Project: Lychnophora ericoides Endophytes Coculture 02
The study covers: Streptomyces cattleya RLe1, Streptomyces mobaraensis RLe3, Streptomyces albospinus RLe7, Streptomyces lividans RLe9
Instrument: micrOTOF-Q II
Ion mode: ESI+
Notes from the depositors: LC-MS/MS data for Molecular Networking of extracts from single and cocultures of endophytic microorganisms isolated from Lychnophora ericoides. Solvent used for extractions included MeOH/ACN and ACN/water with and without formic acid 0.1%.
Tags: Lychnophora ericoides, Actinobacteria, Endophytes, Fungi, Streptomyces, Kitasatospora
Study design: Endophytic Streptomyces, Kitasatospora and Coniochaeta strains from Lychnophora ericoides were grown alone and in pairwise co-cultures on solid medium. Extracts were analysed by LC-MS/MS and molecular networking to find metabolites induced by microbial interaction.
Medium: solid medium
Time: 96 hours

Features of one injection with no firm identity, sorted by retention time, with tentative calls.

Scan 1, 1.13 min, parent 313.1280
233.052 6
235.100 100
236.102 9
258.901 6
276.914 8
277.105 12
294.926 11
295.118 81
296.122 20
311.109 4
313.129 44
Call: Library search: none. Formula candidates: C14H18N4NaO3+ (74% of fragment height). Precursor loses H2O to 295.118, 2 H2O to 277.105.

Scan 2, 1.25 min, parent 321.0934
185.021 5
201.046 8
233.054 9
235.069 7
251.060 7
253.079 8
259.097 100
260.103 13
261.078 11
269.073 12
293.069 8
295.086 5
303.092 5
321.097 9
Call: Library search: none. Formula candidates: C15H17N2O4S+ (88% of fragment height).

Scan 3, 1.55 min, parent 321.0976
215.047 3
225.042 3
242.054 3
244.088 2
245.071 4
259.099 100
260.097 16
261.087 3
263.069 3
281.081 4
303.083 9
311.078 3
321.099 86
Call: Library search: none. Formula candidates: C17H13N4O3+ (86% of fragment height). If C17H13N4O3+: fragments: 259.099 C16H11N4+, 245.071 C16H9N2O+.

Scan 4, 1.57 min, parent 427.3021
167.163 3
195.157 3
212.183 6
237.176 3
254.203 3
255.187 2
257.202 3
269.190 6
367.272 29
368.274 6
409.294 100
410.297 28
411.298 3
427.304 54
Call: [M+H]+ of C20H38N6O4; probably leupeptin, CC(=O)NC(CC(C)C)C(=O)NC(CC(C)C)C(=O)NC(C=O)CCCNC(=N)N or a near isomer. A better scan would help confirm this. Estimated probability 0.80.
Candidates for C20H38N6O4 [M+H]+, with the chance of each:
- leupeptin, CC(=O)NC(CC(C)C)C(=O)NC(CC(C)C)C(=O)NC(C=O)CCCNC(=N)N 0.80
- Acetyl-leucyl-isoleucyl-argininal, CCC(C)C(NC(=O)C(CC(C)C)NC(C)=O)C(=O)NC(C=O)CCCNC(=N)N 0.03
- none of these 0.17
Annotated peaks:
- 367.272 = C19H35N4O3+ loss of CH4N2O
- 409.294 = C20H37N6O3+ loss of H2O
- 427.304 = C20H39N6O4+ (precursor)

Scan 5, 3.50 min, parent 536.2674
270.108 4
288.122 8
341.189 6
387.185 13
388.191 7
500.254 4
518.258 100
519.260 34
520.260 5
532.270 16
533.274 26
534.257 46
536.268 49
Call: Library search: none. Formula candidates: C28H42NO7S+ (73% of fragment height). If right, neutral C28H41NO7S, [M+H]+. If C28H42NO7S+: assigned ions: 518.258 C28H40NO6S+, 387.185 C19H31O6S+, 341.189 C25H25O+, 288.122 C16H18NO4+. Precursor loses H2O to 518.258.

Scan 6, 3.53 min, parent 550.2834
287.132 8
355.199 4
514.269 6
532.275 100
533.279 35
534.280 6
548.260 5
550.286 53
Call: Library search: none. Formula candidates: C32H40NO7+ (91% of fragment height). If right, neutral C32H39NO7, [M+H]+. Precursor loses H2O to 532.275.

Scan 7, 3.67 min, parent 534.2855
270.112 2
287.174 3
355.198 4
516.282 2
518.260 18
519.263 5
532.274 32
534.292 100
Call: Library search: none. Formula candidates: C25H44NO11+ (100% of fragment height).

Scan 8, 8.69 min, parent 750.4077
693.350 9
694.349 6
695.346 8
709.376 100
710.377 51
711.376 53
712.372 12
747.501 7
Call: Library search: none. Formula candidates: C39H60NO13+ (93% of fragment height).

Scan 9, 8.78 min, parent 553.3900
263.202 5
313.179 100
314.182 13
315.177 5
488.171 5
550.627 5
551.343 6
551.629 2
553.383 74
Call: C30H58NaO5S+; most likely C30H58O5S as [M+Na]+. No structure assigned. Estimated probability 0.70.
Candidates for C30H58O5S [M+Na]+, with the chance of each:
- Didodecyl 3,3'-sulphinylbispropionate, CCCCCCCCCCCCOC(=O)CC[S+]([O-])CCC(=O)OCCCCCCCCCCCC 0.37
- none of these 0.63
Annotated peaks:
- 313.179 = C15H30NaO3S+
- 553.383 = C30H58NaO5S+ (precursor)

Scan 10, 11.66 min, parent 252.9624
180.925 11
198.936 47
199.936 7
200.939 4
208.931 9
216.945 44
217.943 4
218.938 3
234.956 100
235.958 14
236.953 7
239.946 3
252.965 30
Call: Reads as inorganic or metal-containing ion. Estimated probability 0.80.

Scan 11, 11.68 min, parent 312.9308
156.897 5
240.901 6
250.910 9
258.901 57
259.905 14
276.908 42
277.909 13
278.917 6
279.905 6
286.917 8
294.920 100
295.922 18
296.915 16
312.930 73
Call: Reads as inorganic or metal-containing ion. Estimated probability 0.80.

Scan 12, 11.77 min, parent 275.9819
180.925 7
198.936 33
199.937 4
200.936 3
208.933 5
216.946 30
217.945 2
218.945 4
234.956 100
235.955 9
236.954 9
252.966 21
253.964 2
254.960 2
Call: Reads as inorganic or metal-containing ion. Estimated probability 0.80.
